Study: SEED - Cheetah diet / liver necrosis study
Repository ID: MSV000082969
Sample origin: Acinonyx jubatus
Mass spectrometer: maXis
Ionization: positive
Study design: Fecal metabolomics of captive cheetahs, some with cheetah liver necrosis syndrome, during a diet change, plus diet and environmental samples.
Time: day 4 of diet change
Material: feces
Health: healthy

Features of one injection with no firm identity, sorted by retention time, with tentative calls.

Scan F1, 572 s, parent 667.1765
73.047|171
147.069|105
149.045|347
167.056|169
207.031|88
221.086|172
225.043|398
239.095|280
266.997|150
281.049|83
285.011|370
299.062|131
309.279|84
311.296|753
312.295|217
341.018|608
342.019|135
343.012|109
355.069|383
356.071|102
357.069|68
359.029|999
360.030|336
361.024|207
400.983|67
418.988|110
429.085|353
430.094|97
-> Reads as siloxane background ion. (p = 0.95)

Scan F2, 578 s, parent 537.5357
80.947|68
184.888|40
225.042|42
281.295|181 C18H37N2+
282.280|999 C18H36NO+
283.285|78
284.286|56
299.306|135 C18H39N2O+
363.790|95
499.283|52
535.475|43
-> Tentatively N-[2-(hexadecanoylamino)ethyl]hexadecanamide, CCCCCCCCCCCCCCCC(=O)NCCNC(=O)CCCCCCCCCCCCCCC or a related isomer (C34H68N2O2, [M+H]+). Class: Fatty Acyls. A better scan would help confirm this. (p = 0.53).
Candidates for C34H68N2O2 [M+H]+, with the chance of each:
- N-[2-(hexadecanoylamino)ethyl]hexadecanamide, CCCCCCCCCCCCCCCC(=O)NCCNC(=O)CCCCCCCCCCCCCCC 53%
- other 47%

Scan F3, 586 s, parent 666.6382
221.083|53
283.268|54
284.814|111
309.278|212
311.296|999 C20H39O2+
312.297|192
664.620|73
666.635|253 C42H84NO4+ (precursor)
-> Best ion formula, uncertain: C42H84NO4+. (p = 0.64).
Candidates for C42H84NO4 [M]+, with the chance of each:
- dimethylbis[2-(octadecanoyloxy)ethyl]azanium, CCCCCCCCCCCCCCCCCC(=O)OCC[N+](C)(C)CCOC(=O)CCCCCCCCCCCCCCCCC 30%
- other 70%

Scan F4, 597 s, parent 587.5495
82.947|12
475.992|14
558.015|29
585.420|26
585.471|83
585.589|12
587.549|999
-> The ion is C36H72N2NaO2+. This ion alone may not settle the call.

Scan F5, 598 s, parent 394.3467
134.097|125 C9H12N+
184.890|37
322.254|54 C23H32N+ (loss of C5H12)
323.259|46
394.347|999 C28H44N+ (precursor)
-> [M+H]+ of C28H43N; best candidate, uncertain: DODPA, CC(C)(C)CC(C)(C)c1ccc(Nc2ccc(C(C)(C)CC(C)(C)C)cc2)cc1. Class: Benzene and substituted derivatives. (p = 0.55).
Candidates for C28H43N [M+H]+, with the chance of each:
- DODPA, CC(C)(C)CC(C)(C)c1ccc(Nc2ccc(C(C)(C)CC(C)(C)C)cc2)cc1 55%
- CCCCCC(C)(C)c1ccc(Nc2ccc(C(C)(C)CCCCC)cc2)cc1 7%
- CCC(C)(C)C(C)(C)c1ccc(Nc2ccc(C(C)(C)C(C)(C)CC)cc2)cc1 3%
- other 35%

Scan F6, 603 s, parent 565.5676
281.296|184 C18H37N2+
282.280|999 C18H36NO+
283.283|209
284.288|16
299.306|213 C18H39N2O+
300.309|48
309.327|167 C20H41N2+
310.311|937 C20H40NO+
311.315|222
312.318|24
327.338|218 C20H43N2O+
328.341|54
565.566|73 C36H73N2O2+ (precursor)
-> [M+H]+ of C36H72N2O2; probably N-[2-(hexadecanoylamino)ethyl]octadecanamide, CCCCCCCCCCCCCCCCCC(=O)NCCNC(=O)CCCCCCCCCCCCCCC or a near isomer. Class: Fatty Acyls. (p = 0.73).
Candidates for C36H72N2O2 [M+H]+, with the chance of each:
- N-[2-(hexadecanoylamino)ethyl]octadecanamide, CCCCCCCCCCCCCCCCCC(=O)NCCNC(=O)CCCCCCCCCCCCCCC 73%
- other 27%

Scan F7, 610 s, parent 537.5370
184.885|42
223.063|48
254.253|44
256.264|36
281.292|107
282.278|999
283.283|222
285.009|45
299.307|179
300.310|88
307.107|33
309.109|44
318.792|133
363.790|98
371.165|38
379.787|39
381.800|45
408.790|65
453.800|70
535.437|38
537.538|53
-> The ion is C34H69N2O2+.

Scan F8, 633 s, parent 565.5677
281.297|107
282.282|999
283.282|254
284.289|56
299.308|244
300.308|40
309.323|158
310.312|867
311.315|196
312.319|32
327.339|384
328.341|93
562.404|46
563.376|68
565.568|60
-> Best ion formula, uncertain: C36H73N2O2+. This spectrum alone may not be enough to confirm it.

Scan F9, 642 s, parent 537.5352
253.046|67
281.299|192
282.279|999 C18H36NO+
283.286|231
285.814|34
299.307|224 C18H39N2O+
300.310|51
308.808|32
309.105|41
318.794|120
336.807|53
354.814|50
355.080|44
363.168|37
363.788|93
365.165|61
371.165|38
381.807|66
408.787|95
426.795|92
453.780|49
489.801|47
535.317|46
537.532|69 C34H69N2O2+ (precursor)
-> Tentatively N-[2-(hexadecanoylamino)ethyl]hexadecanamide, CCCCCCCCCCCCCCCC(=O)NCCNC(=O)CCCCCCCCCCCCCCC or a related isomer (C34H68N2O2, [M+H]+). Class: Fatty Acyls. (p = 0.65).
Candidates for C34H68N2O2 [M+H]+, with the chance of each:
- N-[2-(hexadecanoylamino)ethyl]hexadecanamide, CCCCCCCCCCCCCCCC(=O)NCCNC(=O)CCCCCCCCCCCCCCC 65%
- other 35%

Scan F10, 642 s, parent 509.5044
225.231|49
226.218|145 C14H28NO+
227.219|26
243.245|17
253.265|166 C16H33N2+
254.248|995 C16H32NO+
255.251|181
256.254|19
271.275|156 C16H35N2O+
272.280|17
281.295|143
282.234|16
282.280|999 C18H36NO+
283.282|198
284.291|11
299.305|208
300.309|36
309.326|44
310.310|117 C20H40NO+
311.315|44
327.336|29
406.798|16
507.331|38
509.504|31 C32H65N2O2+ (precursor)
-> Tentatively N-[2-(tetradecanoylamino)ethyl]hexadecanamide, CCCCCCCCCCCCCCCC(=O)NCCNC(=O)CCCCCCCCCCCCC or a related isomer (C32H64N2O2, [M+H]+). Class: Fatty Acyls. (p = 0.50).
Candidates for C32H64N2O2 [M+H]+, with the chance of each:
- N-[2-(tetradecanoylamino)ethyl]hexadecanamide, CCCCCCCCCCCCCCCC(=O)NCCNC(=O)CCCCCCCCCCCCC 50%
- other 50%

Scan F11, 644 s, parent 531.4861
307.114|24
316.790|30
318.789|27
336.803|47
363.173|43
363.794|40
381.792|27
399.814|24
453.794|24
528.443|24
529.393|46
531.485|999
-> The ion is C32H64N2NaO2+. This ion alone may not settle the call.

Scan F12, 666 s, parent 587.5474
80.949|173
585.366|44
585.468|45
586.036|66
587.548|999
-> Reads as inorganic or metal-containing ion. A better scan would help confirm this. (p = 0.75)

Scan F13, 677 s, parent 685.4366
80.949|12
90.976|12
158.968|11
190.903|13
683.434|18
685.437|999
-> The ion is C42H63NaO4P+. This ion alone may not settle the call.

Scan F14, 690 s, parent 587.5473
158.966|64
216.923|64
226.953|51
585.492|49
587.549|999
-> Reads as inorganic or metal-containing ion. (p = 0.65)

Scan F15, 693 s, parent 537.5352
254.248|14
281.295|157 C18H37N2+
282.280|999 C18H36NO+
283.283|204
284.286|18
299.306|185 C18H39N2O+
300.309|35
537.536|27 C34H69N2O2+ (precursor)
-> Tentatively N-[2-(hexadecanoylamino)ethyl]hexadecanamide, CCCCCCCCCCCCCCCC(=O)NCCNC(=O)CCCCCCCCCCCCCCC or a related isomer (C34H68N2O2, [M+H]+). Class: Fatty Acyls. (p = 0.68).
Candidates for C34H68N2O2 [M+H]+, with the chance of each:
- N-[2-(hexadecanoylamino)ethyl]hexadecanamide, CCCCCCCCCCCCCCCC(=O)NCCNC(=O)CCCCCCCCCCCCCCC 68%
- other 32%

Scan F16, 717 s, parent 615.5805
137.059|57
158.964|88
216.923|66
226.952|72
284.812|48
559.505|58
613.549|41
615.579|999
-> The ion is C38H76N2NaO2+. This ion alone may not settle the call.

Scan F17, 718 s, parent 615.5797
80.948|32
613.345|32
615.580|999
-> Reads as inorganic or metal-containing ion. A better scan would help confirm this. (p = 0.77)

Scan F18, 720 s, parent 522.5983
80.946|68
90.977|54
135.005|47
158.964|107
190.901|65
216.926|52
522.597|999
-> Reads as inorganic or metal-containing ion. (p = 0.80)

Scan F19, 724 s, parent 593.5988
80.948|24
184.891|13
216.924|10
282.284|13
309.328|168 C20H41N2+
310.246|14
310.312|999 C20H40NO+
311.315|223
327.337|198 C20H43N2O+
328.342|60
338.339|24
593.596|53 C38H77N2O2+ (precursor)
-> [M+H]+ of C38H76N2O2; probably CCCCCCCCCCCCCCCCCC(=O)NCCNC(=O)CCCCCCCCCCCCCCCCC or a near isomer. Class: Fatty Acyls. (p = 0.75).
Candidates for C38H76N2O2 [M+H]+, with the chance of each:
- CCCCCCCCCCCCCCCCCC(=O)NCCNC(=O)CCCCCCCCCCCCCCCCC 75%
- other 25%
